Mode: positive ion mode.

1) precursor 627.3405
166.0838: 7; 180.1030: 9; 285.1271: 8; 289.1555: 8 "C21H21O+"; 299.1429: 6; 315.1745: 6 "C11H27N2O8+"; 320.1490: 10; 321.1529: 6; 330.1743: 6; 346.1450: 9; 347.1578: 6 "C18H23N2O5+"; 359.1558: 21; 360.1433: 12 "C19H22NO6+"; 363.1591: 8 "C23H23O4+"; 377.1704: 100; 378.1719: 28; 379.1728: 7; 442.2342: 8; 466.2373: 27; 467.2278: 27; 468.2311: 6; 469.2422: 7; 470.2269: 7; 484.2455: 18 "C31H34NO4+"; 485.2392: 26; 486.2445: 8; 500.2392: 7; 502.2505: 34 "C26H36N3O7+"; 503.2453: 27 "C25H35N4O7+"; 504.2486: 7; 591.3073: 7; 592.3099: 8; 610.3215: 8; 624.0392: 35; 625.0358: 6; 625.3737: 9
Best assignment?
Likely formula C33H46N4O8 ([M+H]+, ion C33H47N4O8+). It comes off at 244 s.

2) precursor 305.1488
75.0484: 5; 116.9998: 5; 135.0069: 6; 171.0877: 7; 172.1017: 8; 173.1068: 7 "C11H13N2+"; 176.1159: 5; 183.0892: 8 "C12H11N2+"; 185.1096: 12; 186.1128: 26 "C12H14N2+•"; 197.1031: 6; 199.1226: 29 "C13H15N2+"; 200.0903: 6 "C9H14NO4+"; 214.1103: 24; 215.1175: 6 "C13H15N2O+ (C3H6O3 lost)"; 227.1163: 100 "C14H15N2O+ (C2H6O3 lost)"; 228.1188: 13; 245.1293: 16; 255.1051: 13; 259.1416: 25 "C15H19N2O2+ (CH2O2 lost)"; 260.1468: 11; 273.1207: 23 "C15H17N2O3+ (CH4O lost)"; 274.1210: 6; 287.1375: 64 "C16H19N2O3+ (H2O lost)"; 288.1371: 7; 305.1482: 9 "C16H21N2O4+ precursor"
What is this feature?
Tentative composition C16H21N2O4+. It comes off at 158 s.

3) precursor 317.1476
122.0596: 7 "C7H8NO+"; 182.0961: 8 "C13H12N+"; 184.1044: 6; 185.1094: 7; 194.1159: 15 "C11H16NO2+"; 197.0717: 10; 197.1065: 6 "C13H13N2+"; 198.0804: 16; 199.0861: 8 "C12H11N2O+"; 210.0890: 10 "C14H12NO+"; 211.0877: 12; 212.0945: 26; 213.1007: 31 "C13H13N2O+"; 226.0714: 24 "C13H10N2O2+•"; 227.0851: 10; 227.1159: 61 "C14H15N2O+ (C3H6O3 lost)"; 228.0991: 8 "C14H14NO2+ (C3H7NO2 lost)"; 228.1188: 7; 229.0923: 8; 238.0802: 8; 239.0805: 11 "C14H11N2O2+ (C3H10O2 lost)"; 239.1105: 8; 240.0876: 26 "C14H12N2O2+•"; 241.0957: 100 "C14H13N2O2+ (C3H8O2 lost)"; 242.1004: 21; 243.1068: 7; 253.0957: 8 "C15H13N2O2+ (C2H8O2 lost)"; 254.1085: 6; 255.1101: 56 "C15H15N2O2+ (C2H6O2 lost)"; 256.1135: 13; 269.1285: 14 "C16H17N2O2+ (CH4O2 lost)"; 271.1324: 7; 283.1054: 16 "C16H15N2O3+ (CH6O lost)"; 284.1119: 8; 287.1382: 7 "C16H19N2O3+ (CH2O lost)"; 299.1405: 15
What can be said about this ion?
Likely formula C17H20N2O4 ([M+H]+, ion C17H21N2O4+). It comes off at 264 s.
Ranked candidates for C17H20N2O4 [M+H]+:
- CCc1cc(C(=O)O)c(=O)[nH]c1-c1ccc(N(C)C)c(OC)c1 7%
- C=CC1=C(C)C(=O)NC1=Cc1[nH]c(OC)c(CCC(=O)O)c1C 5%
- not listed 88%

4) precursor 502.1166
291.1165: 5; 326.0834: 100 "C18H14ClFN3+"; 327.0874: 19; 328.0809: 30
What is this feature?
[M+H]+ of C24H21ClFN3O6; best candidate, uncertain: Cc1n2c(c[n+]1C1OC(C(=O)[O-])C(O)C(O)C1O)CN=C(c1ccccc1F)c1cc(Cl)ccc1-2. It comes off at 222 s.
Ranked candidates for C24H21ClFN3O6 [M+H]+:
- Cc1n2c(c[n+]1C1OC(C(=O)[O-])C(O)C(O)C1O)CN=C(c1ccccc1F)c1cc(Cl)ccc1-2 68%
- not listed 32%

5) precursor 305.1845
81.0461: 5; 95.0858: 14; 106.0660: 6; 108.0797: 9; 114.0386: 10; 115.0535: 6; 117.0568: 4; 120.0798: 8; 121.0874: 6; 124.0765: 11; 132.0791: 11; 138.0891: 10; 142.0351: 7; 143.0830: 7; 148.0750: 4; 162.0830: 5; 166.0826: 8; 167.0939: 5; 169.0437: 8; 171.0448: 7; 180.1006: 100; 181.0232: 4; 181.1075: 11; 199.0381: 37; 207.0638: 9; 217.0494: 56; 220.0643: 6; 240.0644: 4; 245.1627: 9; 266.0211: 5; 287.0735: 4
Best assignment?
By mass alone: 120.0798 C8H10N+, 115.0535 C9H7+, 108.0797 C7H10N+, 95.0858 C7H11+. It comes off at 222 s.

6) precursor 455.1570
147.0362: 3 "C2H8N2NaO4+"; 150.0897: 2 "C9H12NO+"; 159.0264: 3 "C4H8NaO5+"; 178.0616: 3 "C11H9NNa+"; 179.0662: 2; 180.0774: 5 "C11H11NNa+"; 181.0736: 3; 192.0637: 4 "C10H10NO3+"; 205.0499: 9; 205.0775: 5 "C5H14N2NaO5+"; 206.0585: 3 "C14H8NO+"; 206.0835: 5 "C14H10N2+•"; 207.0924: 30; 208.0936: 10; 209.0898: 4 "C10H13N2O3+"; 211.0641: 2; 219.0696: 2; 223.0920: 2 "C10H16NaO4+"; 327.1917: 2; 440.1290: 3 "C24H21N2NaO5+•"; 455.1546: 100 "C25H24N2NaO5+ precursor"
Best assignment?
Tentative composition C25H24N2NaO5+. Another ion of the same compound would help confirm this. It comes off at 345 s.

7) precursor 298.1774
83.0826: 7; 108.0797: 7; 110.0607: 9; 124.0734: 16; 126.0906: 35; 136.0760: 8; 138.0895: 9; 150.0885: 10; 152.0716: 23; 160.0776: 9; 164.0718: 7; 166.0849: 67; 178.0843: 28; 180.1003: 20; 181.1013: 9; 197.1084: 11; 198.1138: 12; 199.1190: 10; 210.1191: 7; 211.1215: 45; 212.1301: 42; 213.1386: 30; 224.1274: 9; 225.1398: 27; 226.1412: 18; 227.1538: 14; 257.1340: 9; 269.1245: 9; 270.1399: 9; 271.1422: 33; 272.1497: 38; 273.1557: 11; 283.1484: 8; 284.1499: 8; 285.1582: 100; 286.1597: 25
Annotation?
By mass alone: 108.0797 C7H10N+. It comes off at 251 s.

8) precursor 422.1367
114.0348: 5; 160.0407: 14 "C6H10NO2S+"; 171.0650: 8 "C8H11O4+"; 180.0802: 16; 190.0631: 5; 192.0787: 12; 206.0846: 12 "C11H14N2S+•"; 207.0907: 100 "C14H11N2+"; 208.0905: 7 "C6H14N3O5+"; 235.0983: 4 "C10H19O4S+"
Identity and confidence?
Likely formula C19H23N3O6S ([M+H]+, ion C19H24N3O6S+). Likely class: Peptidomimetics. A better scan would help confirm this. It comes off at 283 s.
Ranked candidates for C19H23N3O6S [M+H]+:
- CCOC(=O)NC(C(=O)NC1C(=O)N2C1SC(C)(C)C2C(=O)O)c1ccccc1 (in silico) 12%
- CC(=O)OCOC(=O)C1N2C(=O)C(NC(=O)C(N)c3ccccc3)C2SC1(C)C 9%
- CCOC(=O)C(NC(=O)C(N=C=O)c1ccccc1)C1NC(C(=O)O)C(C)(C)S1 (in silico) 4%
- not listed 75%

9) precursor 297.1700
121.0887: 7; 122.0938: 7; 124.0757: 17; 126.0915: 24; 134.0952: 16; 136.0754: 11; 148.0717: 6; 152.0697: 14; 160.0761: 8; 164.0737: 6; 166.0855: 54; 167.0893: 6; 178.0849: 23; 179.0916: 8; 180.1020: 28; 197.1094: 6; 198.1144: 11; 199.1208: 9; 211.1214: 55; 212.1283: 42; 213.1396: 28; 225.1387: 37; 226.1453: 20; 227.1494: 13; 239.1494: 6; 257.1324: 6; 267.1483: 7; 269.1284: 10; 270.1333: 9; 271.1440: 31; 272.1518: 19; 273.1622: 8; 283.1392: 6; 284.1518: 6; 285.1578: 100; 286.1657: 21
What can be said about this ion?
By mass alone: 136.0754 C8H10NO+, 134.0952 C9H12N+, 126.0915 C7H12NO+, 124.0757 C7H10NO+. It comes off at 250 s.

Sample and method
Sample origin: Homo sapiens
Mass spectrometer: maXis
Material: plasma
Title: S aureus infection biomarkers
